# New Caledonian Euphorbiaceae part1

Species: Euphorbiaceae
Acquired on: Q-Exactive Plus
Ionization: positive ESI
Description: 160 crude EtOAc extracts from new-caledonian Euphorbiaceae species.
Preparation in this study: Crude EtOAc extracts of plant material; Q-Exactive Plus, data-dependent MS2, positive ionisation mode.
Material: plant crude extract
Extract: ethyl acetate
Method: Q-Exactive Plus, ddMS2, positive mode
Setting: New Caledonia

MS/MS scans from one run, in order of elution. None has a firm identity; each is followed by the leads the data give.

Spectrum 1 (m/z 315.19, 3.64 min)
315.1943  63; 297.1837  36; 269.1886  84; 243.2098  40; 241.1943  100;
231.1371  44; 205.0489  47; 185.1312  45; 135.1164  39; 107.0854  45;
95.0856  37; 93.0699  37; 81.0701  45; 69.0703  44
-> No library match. No formula scored well. By mass alone: 107.0854 C8H11+, 95.0856 C7H11+, 93.0699 C7H9+, 81.0701 C6H9+, 69.0703 C5H9+.

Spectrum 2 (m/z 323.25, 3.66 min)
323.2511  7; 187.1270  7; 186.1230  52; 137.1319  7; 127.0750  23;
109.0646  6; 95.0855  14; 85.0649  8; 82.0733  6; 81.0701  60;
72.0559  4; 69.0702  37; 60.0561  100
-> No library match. No formula scored well. By mass alone: 137.1319 C10H17+, 95.0855 C7H11+, 81.0701 C6H9+, 69.0702 C5H9+.

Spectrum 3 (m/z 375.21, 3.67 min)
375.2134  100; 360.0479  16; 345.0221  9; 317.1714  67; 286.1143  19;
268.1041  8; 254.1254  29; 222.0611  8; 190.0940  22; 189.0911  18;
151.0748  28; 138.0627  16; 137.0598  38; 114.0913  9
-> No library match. No formula scored well.

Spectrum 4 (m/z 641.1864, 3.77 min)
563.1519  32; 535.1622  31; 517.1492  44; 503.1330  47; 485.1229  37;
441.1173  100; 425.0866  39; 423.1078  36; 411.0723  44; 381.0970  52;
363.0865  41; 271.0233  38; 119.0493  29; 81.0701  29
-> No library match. No formula scored well. By mass alone: 81.0701 C6H9+.

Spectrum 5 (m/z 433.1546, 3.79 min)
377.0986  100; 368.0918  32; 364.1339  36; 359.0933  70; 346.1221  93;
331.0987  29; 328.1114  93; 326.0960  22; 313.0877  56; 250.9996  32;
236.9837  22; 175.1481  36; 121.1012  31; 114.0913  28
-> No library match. No formula scored well.

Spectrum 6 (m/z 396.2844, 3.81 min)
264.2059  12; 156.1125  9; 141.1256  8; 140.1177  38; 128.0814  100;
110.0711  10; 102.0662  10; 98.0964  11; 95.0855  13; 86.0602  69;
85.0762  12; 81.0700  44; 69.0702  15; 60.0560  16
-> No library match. No formula scored well. By mass alone: 156.1125 C7H14N3O+, 140.1177 C7H14N3+, 128.0814 C5H10N3O+, 110.0711 C5H8N3+, 102.0662 C3H8N3O+, 98.0964 C6H12N+, 95.0855 C7H11+, 86.0602 C4H8NO+, 85.0762 C4H9N2+, 81.0700 C6H9+, 69.0702 C5H9+.

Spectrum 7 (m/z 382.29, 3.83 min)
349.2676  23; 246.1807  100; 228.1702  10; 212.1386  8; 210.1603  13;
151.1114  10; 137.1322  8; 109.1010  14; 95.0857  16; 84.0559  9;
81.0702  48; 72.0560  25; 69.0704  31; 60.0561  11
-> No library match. No formula scored well. By mass alone: 137.1322 C10H17+, 109.1010 C8H13+, 95.0857 C7H11+, 81.0702 C6H9+, 69.0704 C5H9+.

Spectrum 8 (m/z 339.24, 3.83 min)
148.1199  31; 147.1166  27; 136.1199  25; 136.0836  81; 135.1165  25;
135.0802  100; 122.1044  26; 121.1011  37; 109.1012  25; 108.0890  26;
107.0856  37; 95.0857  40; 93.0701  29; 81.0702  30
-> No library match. No formula scored well. By mass alone: 109.1012 C8H13+, 107.0856 C8H11+, 95.0857 C7H11+, 93.0701 C7H9+, 81.0702 C6H9+.
